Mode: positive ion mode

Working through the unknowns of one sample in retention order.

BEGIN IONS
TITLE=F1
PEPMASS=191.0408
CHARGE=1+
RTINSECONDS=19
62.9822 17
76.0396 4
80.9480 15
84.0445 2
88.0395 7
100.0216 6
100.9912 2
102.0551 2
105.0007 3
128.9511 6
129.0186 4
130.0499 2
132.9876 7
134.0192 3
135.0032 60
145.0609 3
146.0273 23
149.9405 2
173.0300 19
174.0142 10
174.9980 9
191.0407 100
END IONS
Precursor loses NH3 to 174.0142, H2O to 173.0300. Fragments with one fitting formula: 129.0186 C5H5O4+. No formula scored well. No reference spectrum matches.

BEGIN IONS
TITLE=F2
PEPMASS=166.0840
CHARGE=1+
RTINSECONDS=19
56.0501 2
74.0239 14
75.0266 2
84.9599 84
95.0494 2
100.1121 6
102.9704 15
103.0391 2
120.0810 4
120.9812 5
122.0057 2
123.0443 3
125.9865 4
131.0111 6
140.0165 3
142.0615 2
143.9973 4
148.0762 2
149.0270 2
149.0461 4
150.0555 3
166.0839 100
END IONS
Composition C7H13NNaO2+; not identified further. This ion alone may not settle the call.

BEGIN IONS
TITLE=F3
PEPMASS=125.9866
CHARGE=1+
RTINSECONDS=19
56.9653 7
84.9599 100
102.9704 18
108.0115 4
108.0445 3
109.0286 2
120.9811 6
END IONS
Likely calcium adduct ion: CaC3H4NO2+.
